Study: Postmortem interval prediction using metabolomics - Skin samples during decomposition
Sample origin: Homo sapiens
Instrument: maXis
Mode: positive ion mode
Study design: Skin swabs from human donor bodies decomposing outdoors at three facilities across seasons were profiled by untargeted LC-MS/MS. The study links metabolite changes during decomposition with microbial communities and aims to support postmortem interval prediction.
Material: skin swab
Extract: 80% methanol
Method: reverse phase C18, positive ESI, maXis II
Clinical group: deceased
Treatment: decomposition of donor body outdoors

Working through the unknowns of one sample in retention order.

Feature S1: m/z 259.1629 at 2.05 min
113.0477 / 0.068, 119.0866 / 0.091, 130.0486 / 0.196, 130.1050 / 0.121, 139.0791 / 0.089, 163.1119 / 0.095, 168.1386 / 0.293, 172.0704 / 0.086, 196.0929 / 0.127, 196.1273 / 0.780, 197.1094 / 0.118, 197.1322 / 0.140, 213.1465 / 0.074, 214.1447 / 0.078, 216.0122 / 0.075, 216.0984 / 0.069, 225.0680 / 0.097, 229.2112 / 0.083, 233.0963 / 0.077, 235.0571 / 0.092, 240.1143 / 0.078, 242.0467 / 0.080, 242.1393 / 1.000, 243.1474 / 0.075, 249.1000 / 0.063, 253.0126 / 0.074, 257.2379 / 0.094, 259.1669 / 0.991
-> C12H23N2O4+; most likely C12H22N2O4 as [M+H]+. No structure assigned. This scan alone may not settle the call. Estimated probability 0.74.
Peak formulas, by exact mass: m/z 119.0866 C9H11+; m/z 130.0486 C5H8NO3+; m/z 163.1119 C11H15O+ (loss of CH8N2O3); m/z 168.1386 C10H18NO+ (loss of C2H5NO3); m/z 214.1447 C11H20NO3+ (loss of CH3NO); m/z 242.1393 C12H20NO4+ (loss of NH3); m/z 259.1669 C12H23N2O4+ precursor

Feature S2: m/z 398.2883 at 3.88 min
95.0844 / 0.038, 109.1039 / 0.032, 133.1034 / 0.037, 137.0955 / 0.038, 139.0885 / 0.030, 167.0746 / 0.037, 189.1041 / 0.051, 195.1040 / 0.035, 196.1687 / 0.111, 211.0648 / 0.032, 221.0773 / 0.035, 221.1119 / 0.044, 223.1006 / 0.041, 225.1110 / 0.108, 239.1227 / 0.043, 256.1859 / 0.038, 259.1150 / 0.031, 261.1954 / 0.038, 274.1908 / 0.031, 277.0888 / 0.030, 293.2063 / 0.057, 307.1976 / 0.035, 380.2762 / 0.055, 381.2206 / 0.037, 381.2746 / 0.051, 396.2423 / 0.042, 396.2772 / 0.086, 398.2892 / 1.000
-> Precursor loses H2O to 380.2762.

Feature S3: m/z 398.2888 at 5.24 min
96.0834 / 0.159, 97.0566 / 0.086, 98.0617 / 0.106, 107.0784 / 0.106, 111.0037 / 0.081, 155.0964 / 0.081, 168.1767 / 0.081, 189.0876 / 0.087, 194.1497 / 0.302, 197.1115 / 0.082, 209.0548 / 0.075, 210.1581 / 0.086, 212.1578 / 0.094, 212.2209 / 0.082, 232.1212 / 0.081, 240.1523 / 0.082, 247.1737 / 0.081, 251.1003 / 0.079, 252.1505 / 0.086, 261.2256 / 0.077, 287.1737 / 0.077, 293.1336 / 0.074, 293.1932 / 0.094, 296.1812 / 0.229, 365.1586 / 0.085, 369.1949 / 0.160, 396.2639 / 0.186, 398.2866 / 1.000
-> Low-mass fragments fit 168.1767 C11H22N+, 98.0617 C5H8NO+.
